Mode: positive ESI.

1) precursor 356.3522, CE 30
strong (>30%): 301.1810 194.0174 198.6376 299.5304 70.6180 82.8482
Best ion formula, uncertain: C22H46NO2+. A better scan would help confirm this. Much of the strong signal is not assigned to this ion. The spectrum may be mixed. It comes off at 235 s.

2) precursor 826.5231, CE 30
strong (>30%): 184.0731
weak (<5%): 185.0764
Best ion formula, uncertain: C44H77NO11P+. It comes off at 233 s.
Peak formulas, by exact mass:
- 184.0731: C5H15NO4P+

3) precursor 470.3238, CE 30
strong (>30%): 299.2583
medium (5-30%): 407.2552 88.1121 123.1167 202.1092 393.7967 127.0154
Formula candidates: C22H49NO7P+ (score 0.75, explains 80%). If C22H49NO7P+: peaks explained: 407.2552 C20H40O6P+, 299.2583 C18H35O3+, 127.0154 C2H8O4P+, 123.1167 C9H15+, 88.1121 C5H14N+. The spectrum may be mixed. It comes off at 233 s.

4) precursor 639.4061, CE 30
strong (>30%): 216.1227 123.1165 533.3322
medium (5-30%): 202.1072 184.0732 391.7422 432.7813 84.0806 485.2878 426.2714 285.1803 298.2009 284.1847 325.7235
Fragments with one fitting formula: 123.1165 C9H15+, 84.0806 C5H10N+. The spectrum may be mixed. It comes off at 230 s.

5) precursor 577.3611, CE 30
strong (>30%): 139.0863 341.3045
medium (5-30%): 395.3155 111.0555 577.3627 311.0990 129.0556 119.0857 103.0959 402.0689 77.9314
Formula candidates: C28H54N2O8P+ (score 0.59, explains 74%); C33H50N2NaO5+ (score 0.29, explains 74%). The first would be C28H53N2O8P as [M+H]+. If C28H54N2O8P+: main product ions: 395.3155 C24H43O4+, 341.3045 C21H41O3+, 311.0990 C10H20N2O7P+, 139.0863 C7H11N2O+, 119.0857 C9H11+, 111.0555 C5H7N2O+. It comes off at 234 s.

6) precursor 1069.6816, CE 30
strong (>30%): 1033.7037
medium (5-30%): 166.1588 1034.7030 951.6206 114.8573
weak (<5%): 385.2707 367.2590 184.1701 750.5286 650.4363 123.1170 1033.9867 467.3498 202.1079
Mass differences fit HCl to 1033.7037. Fragments with one fitting formula: 166.1588 C11H20N+. It comes off at 234 s.

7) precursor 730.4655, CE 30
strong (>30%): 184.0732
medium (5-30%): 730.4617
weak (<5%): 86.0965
Likely formula C38H68NO10P ([M+H]+, ion C38H69NO10P+). Class: Glycerophospholipids. It comes off at 231 s.
Peak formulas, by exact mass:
- 730.4617: C38H69NO10P+ (precursor)
- 184.0732: C5H15NO4P+

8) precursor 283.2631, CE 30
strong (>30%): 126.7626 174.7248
Composition C18H35O2+; not identified further. A better scan would help confirm this. Much of the strong signal is not assigned to this ion. The spectrum may be mixed. It comes off at 231 s.

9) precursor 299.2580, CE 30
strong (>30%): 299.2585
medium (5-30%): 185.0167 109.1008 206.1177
Best ion formula, uncertain: C18H35O3+. A better scan would help confirm this. It comes off at 233 s.

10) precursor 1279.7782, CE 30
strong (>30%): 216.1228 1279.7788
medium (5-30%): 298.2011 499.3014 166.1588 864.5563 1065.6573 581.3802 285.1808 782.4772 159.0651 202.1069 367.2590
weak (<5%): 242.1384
Fragments with one fitting formula: 166.1588 C11H20N+, 159.0651 C7H11O4+. It comes off at 230 s.

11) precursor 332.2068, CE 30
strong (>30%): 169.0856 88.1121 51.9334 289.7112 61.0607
Best ion formula, uncertain: C16H30NO6+. A better scan would help confirm this. It comes off at 231 s.
Peak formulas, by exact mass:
- 169.0856: C9H13O3+
- 88.1121: C5H14N+

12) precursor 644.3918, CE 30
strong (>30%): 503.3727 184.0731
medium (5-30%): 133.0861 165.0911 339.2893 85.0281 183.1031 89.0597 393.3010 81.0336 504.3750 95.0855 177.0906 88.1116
Best ion formula, uncertain: C33H59NO9P+. It comes off at 232 s.
Peak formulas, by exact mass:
- 503.3727: C31H51O5+
- 339.2893: C21H39O3+
- 184.0731: C5H15NO4P+
- 183.1031: C13H13N+•
- 177.0906: C11H13O2+
- 165.0911: C10H13O2+
- 95.0855: C7H11+
- 88.1116: C5H14N+
- 85.0281: C4H5O2+
- 81.0336: C5H5O+

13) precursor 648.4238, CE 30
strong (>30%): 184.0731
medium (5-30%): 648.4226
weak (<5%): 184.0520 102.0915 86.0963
Tentatively the lipid PS 27:0 (C33H64NO10P, [M+H-H2O]+). It comes off at 232 s.
Peak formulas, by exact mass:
- 648.4226: C33H63NO9P+ (precursor)
- 184.0731: C5H15NO4P+

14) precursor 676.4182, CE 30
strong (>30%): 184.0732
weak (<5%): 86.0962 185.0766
Probably PC 26:3;O2, C34H62NO10P, as [M+H]+. The spectrum may be mixed. It comes off at 234 s.
Peak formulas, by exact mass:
- 184.0732: C5H15NO4P+

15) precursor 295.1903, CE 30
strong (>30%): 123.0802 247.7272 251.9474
Composition C17H27O4+; not identified further. A better scan would help confirm this. The spectrum may be mixed. It comes off at 232 s.

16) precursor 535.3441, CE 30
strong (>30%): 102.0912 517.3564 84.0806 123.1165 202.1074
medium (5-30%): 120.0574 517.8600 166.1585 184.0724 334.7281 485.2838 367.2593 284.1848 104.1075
Fragments with one fitting formula: 166.1585 C11H20N+, 123.1165 C9H15+, 102.0912 C5H12NO+, 84.0806 C5H10N+. The spectrum may be mixed. It comes off at 235 s.

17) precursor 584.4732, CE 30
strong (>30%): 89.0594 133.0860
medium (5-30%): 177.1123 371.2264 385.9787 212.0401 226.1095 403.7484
[M+NH4]+ of C30H62O9; a weak lead is CCCCCCCCCCCCCCOCCOCCOCCOCCOCCOCCOCCOCCO or something close to it. Class: Organooxygen compounds. It comes off at 235 s.
Peak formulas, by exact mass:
- 371.2264: C16H35O9+
- 177.1123: C8H17O4+
- 133.0860: C6H13O3+
- 89.0594: C4H9O2+
Candidates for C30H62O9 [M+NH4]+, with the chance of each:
- CCCCCCCCCCCCCCOCCOCCOCCOCCOCCOCCOCCOCCO, p=59%
- other, p=41%

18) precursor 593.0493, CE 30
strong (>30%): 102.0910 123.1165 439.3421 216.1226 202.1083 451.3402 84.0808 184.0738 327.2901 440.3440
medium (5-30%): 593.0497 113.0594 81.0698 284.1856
Fragments with one fitting formula: 123.1165 C9H15+, 113.0594 C6H9O2+, 102.0910 C5H12NO+, 84.0808 C5H10N+, 81.0698 C6H9+. The spectrum may be mixed. It comes off at 231 s.

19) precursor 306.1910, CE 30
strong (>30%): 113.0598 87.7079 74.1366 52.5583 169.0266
Composition C14H28NO6+; not identified further. A better scan would help confirm this. Much of the strong signal is not assigned to this ion. It comes off at 230 s.

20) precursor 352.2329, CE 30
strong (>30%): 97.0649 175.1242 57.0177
Composition C16H34NO7+; not identified further. A better scan would help confirm this. Much of the strong signal is not assigned to this ion. The spectrum may be mixed. It comes off at 233 s.

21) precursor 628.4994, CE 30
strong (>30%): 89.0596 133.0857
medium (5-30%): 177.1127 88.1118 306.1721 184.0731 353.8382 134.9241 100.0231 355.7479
[M+NH4]+ of C32H66O10; a weak lead is CCCCCCCCCCCCCCOCCOCCOCCOCCOCCOCCOCCOCCOCCO or something close to it. Class: Organooxygen compounds. It comes off at 235 s.
Peak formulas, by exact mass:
- 184.0731: C9H12O4+•
- 177.1127: C8H17O4+
- 133.0857: C6H13O3+
- 89.0596: C4H9O2+
Candidates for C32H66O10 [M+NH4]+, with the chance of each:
- CCCCCCCCCCCCCCOCCOCCOCCOCCOCCOCCOCCOCCOCCO, p=62%
- other, p=38%

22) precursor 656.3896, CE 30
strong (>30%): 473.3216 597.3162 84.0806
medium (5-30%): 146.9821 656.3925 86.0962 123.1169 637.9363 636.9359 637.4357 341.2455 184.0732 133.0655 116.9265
Tentatively the lipid PC 24:2;O (C32H60NO9P, [M+Na]+). It comes off at 232 s.
Peak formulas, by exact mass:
- 656.3925: C32H60NNaO9P+ (precursor)
- 597.3162: C29H51NaO9P+ (C3H9N lost)
- 146.9821: C2H5NaO4P+
- 133.0655: C9H9O+
- 123.1169: C9H15+
- 86.0962: C5H12N+
- 84.0806: C5H10N+

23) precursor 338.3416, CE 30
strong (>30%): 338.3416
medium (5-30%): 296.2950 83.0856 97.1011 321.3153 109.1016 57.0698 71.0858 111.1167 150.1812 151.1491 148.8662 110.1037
Tentatively the lipid FA 22:1 amide (C22H43NO, [M+H]+). It comes off at 230 s.
Peak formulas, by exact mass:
- 338.3416: C22H44NO+ (precursor)
- 321.3153: C22H41O+ (NH3 lost)
- 296.2950: C19H38NO+ (C3H6 lost)
- 111.1167: C8H15+
- 109.1016: C8H13+
- 97.1011: C7H13+
- 83.0856: C6H11+
- 71.0858: C5H11+
- 57.0698: C4H9+

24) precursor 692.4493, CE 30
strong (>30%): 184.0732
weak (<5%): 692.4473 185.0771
Best ion formula, uncertain: C35H67NO10P+. This ion alone may not settle the call. It comes off at 233 s.
Peak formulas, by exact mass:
- 692.4473: C35H67NO10P+ (precursor)
- 184.0732: C5H15NO4P+

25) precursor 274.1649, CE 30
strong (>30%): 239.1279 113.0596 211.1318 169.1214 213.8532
Best ion formula, uncertain: C13H24NO5+. The spectrum may be mixed. It comes off at 233 s.
Peak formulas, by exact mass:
- 239.1279: C13H19O4+ (H2O + NH3 lost)
- 211.1318: C12H19O3+ (CH5NO2 lost)
- 169.1214: C10H17O2+
- 113.0596: C6H9O2+

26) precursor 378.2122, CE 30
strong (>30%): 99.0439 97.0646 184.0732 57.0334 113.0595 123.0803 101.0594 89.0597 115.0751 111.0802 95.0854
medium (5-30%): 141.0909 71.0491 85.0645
Fragments with one fitting formula: 141.0909 C8H13O2+, 123.0803 C8H11O+, 115.0751 C6H11O2+, 113.0595 C6H9O2+, 111.0802 C7H11O+, 101.0594 C5H9O2+, 99.0439 C5H7O2+, 97.0646 C6H9O+, 95.0854 C7H11+, 89.0597 C4H9O2+, 85.0645 C5H9O+, 71.0491 C4H7O+, 57.0334 C3H5O+. It comes off at 232 s.

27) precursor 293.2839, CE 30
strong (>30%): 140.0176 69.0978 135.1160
Composition C20H37O+; not identified further. This ion alone may not settle the call. Much of the strong signal is not assigned to this ion. It comes off at 230 s.

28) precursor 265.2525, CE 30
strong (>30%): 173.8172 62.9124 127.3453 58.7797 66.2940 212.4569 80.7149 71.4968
Composition C18H33O+; not identified further. A better scan would help confirm this. Much of the strong signal is not assigned to this ion. The spectrum may be mixed. It comes off at 230 s.

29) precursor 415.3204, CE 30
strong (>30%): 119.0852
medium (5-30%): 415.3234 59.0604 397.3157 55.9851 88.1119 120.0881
Best ion formula, uncertain: C27H43O3+. Class: Steroids and steroid derivatives. A better scan would help confirm this. The spectrum may be mixed. It comes off at 233 s.
Peak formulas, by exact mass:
- 415.3234: C27H43O3+ (precursor)
- 119.0852: C9H11+
Candidates, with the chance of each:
- 5alpha,9alpha-epidioxy-cholesta-6,8(14)-dien-3beta-ol, CC(C)CCCC(C)C1CCC2=C3C=CC45CC(O)CCC4(C)C3(CCC21C)OO5 as [M+H]+, p=26%
- Calcitetrol, C=C1C(=CC=C2CCCC3(C)C2CCC3C(C)CCC(O)C(C)(C)O)CC(O)CC1O as [M+H-H2O]+, p=3%
- other, p=71%

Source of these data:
Species: Caenorhabditis elegans
Acquired on: Thermo Orbitrap ID-X Tribrid
Material: whole worms (day 1 adults)
Medium: NGM plates with OP50, 51 mM NaCl
Genotype: osm-8(dr170) mutant
Time: day 1 adult
Method: positive mode lipidomics, C18
This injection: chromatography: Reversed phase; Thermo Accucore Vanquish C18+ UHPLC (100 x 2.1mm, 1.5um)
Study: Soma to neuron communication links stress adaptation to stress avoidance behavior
